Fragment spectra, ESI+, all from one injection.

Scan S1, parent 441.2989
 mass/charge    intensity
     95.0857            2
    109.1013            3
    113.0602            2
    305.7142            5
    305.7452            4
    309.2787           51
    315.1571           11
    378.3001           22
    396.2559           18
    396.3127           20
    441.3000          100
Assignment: Tentative composition C28H41O4+. This scan alone may not settle the call. RT 430 s.

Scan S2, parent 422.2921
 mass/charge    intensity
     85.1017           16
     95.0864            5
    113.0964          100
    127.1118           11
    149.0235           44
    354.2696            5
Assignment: Tentative composition C24H40NO5+. This scan alone may not settle the call. Confidence 0.70. RT 429 s.
Peaks: 149.0235 = C8H5O3+ | 127.1118 = C8H15O+ | 113.0964 = C7H13O+ | 95.0864 = C7H11+ | 85.1017 = C6H13+

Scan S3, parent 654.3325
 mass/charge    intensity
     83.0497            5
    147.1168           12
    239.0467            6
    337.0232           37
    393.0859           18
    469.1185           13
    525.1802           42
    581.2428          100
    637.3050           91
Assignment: [M+NH4]+ of C33H50O8P2; best candidate, uncertain: CC(C)(C)c1ccc(OP2(=O)OCC3(CO2)COP(=O)(Oc2ccc(C(C)(C)C)cc2C(C)(C)C)OC3)c(C(C)(C)C)c1. Class: Organic phosphoric acids and derivatives. Confidence 0.66. RT 427 s.
Peaks: 637.3050 = C33H51O8P2+ (NH3 lost) | 581.2428 = C29H43O8P2+ (C4H11N lost) | 525.1802 = C25H35O8P2+ | 469.1185 = C21H27O8P2+ | 393.0859 = C15H23O8P2+ | 337.0232 = C11H15O8P2+ | 239.0467 = C11H12O4P+ | 147.1168 = C11H15+ | 83.0497 = C5H7O+
Candidates for C33H50O8P2 [M+NH4]+, with the chance of each: CC(C)(C)c1ccc(OP2(=O)OCC3(CO2)COP(=O)(Oc2ccc(C(C)(C)C)cc2C(C)(C)C)OC3)c(C(C)(C)C)c1: 0.66 | none of these: 0.34

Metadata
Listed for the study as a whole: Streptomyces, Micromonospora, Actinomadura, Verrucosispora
MS platform: Q Exactive
Study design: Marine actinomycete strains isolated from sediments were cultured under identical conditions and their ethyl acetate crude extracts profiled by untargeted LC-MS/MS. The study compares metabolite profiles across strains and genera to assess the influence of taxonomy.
Time: 7 days
Strain: PTE-065
Material: bacterial culture crude extract
Medium: medium A1
Method: Q Exactive, C18, positive mode
Extract: ethyl acetate
Dataset: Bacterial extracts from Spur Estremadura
